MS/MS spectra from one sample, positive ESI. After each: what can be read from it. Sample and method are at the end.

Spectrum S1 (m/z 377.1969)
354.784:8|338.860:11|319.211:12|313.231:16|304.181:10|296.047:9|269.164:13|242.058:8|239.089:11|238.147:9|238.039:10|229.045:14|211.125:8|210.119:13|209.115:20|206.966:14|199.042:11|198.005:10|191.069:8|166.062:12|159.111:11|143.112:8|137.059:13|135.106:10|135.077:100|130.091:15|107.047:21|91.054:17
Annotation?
Ion formula probably C21H29O6+. Some main peaks are unassigned, so the spectrum may be mixed. Observed at 4.6 min.

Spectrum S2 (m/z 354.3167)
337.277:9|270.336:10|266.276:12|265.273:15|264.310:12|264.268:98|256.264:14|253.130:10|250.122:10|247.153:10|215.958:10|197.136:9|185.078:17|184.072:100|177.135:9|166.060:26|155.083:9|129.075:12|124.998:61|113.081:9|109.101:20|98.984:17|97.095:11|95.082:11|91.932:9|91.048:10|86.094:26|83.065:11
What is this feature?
Small ions: 109.101 C8H13+. Formula: undetermined. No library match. Observed at 8.8 min.

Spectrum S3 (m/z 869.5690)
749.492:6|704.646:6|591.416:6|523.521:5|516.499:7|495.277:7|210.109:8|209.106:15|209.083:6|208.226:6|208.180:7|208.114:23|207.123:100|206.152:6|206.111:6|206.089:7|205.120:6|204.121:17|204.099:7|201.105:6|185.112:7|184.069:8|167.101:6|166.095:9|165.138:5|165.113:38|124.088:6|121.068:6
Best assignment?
[M+H]+ of C46H80N2O13; a weak lead is Tilmicosin, CCC1OC(=O)CC(O)C(C)C(OC2OC(C)C(O)C(N(C)C)C2O)C(CCN2CC(C)CC(C)C2)CC(C)C(=O)C=CC(C)=CC1COC1OC(C)C(O)C(OC)C1OC or something close to it. A better scan would help confirm this. Observed at 11.2 min.
Chance of each structure for C46H80N2O13 [M+H]+: Tilmicosin, CCC1OC(=O)CC(O)C(C)C(OC2OC(C)C(O)C(N(C)C)C2O)C(CCN2CC(C)CC(C)C2)CC(C)C(=O)C=CC(C)=CC1COC1OC(C)C(O)C(OC)C1OC: 0.39 | CCC1OC(=O)CC(O)C(C)C(OC2OC(C)C(O)C(N(C)C)C2O)C(CCN2CCCCCCC2)CC(C)C(=O)C=CC(C)=CC1COC1OC(C)C(O)C(OC)C1OC: 0.03 | something else: 0.58
Peaks: 165.113 = C7H17O4+ | 165.138 = C10H17N2+ | 206.152 = C13H20NO+ | 207.123 = C9H19O5+ | 209.106 = C11H15NO3+• | 495.277 = C23H43O11+ | 516.499 = C31H66NO4+ | 749.492 = C41H69N2O10+ (C5H12O3 lost)

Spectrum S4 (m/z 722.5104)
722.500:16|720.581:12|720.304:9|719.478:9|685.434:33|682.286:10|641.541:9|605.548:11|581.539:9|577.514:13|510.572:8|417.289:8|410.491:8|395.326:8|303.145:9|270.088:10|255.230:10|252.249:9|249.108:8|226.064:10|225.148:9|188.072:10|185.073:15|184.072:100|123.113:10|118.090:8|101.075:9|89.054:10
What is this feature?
Ion formula probably C41H73NO7P+. Observed at 11.6 min.
Peaks: 225.148 = C13H21O3+ | 255.230 = C16H31O2+ | 270.088 = C12H17NO4P+ | 395.326 = C21H48O4P+ | 605.548 = C39H73O4+ (C2NO3P lost)

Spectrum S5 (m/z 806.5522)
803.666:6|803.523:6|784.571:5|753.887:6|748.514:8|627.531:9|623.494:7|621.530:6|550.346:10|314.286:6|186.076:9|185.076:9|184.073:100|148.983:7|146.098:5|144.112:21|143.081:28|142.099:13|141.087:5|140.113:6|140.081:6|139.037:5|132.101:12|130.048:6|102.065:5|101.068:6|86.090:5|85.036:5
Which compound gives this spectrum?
Small ions: 144.112 C6H14N3O+, 143.081 C6H11N2O2+. Formula: undetermined. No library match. Observed at 11.3 min.

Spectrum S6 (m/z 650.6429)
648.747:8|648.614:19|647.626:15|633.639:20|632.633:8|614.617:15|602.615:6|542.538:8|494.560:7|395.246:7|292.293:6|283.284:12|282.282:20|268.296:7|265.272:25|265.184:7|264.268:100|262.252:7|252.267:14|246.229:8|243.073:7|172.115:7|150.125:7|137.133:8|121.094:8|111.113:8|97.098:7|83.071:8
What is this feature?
Likely formula C42H83NO3 ([M+H]+, ion C42H84NO3+). Observed at 12.8 min.
Peaks: 137.133 = C10H17+ | 252.267 = C17H34N+ | 262.252 = C18H32N+ | 264.268 = C18H34N+ | 632.633 = C42H82NO2+ (H2O lost)

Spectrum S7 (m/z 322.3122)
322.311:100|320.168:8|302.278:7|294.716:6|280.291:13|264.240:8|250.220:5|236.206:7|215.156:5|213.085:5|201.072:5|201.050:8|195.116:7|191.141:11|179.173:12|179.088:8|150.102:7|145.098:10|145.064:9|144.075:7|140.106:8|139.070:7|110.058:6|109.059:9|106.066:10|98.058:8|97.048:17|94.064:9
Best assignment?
Small ions: 106.066 C7H8N+, 94.064 C6H8N+. Formula: undetermined. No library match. Observed at 11.3 min.

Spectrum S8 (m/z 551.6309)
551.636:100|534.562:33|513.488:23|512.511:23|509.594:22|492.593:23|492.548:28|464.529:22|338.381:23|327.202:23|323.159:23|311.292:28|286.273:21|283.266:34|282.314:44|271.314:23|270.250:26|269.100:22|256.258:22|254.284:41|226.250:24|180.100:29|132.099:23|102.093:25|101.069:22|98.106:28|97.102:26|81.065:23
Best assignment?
Ion formula probably C38H80N+. What was isolated is the M+1 isotope of that ion. Observed at 12.4 min.

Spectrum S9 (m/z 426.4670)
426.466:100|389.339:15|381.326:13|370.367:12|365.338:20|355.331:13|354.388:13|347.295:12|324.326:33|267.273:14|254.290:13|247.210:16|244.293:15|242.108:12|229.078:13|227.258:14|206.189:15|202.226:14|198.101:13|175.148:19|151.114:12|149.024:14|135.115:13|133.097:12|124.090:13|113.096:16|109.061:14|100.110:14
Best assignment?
Ion formula probably C28H60NO+. A better scan would help confirm this. Some main peaks are unassigned, so the spectrum may be mixed. Observed at 10.3 min.

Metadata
Source given for the study: Pseudomonas aeruginosa group
Acquired on: maXis
Health: cystic fibrosis
Setting: pH 6.5
Material: sputum culture in artificial CF medium
Project: WinCF pH Experiments
Tags: cystic fibrosis
MassIVE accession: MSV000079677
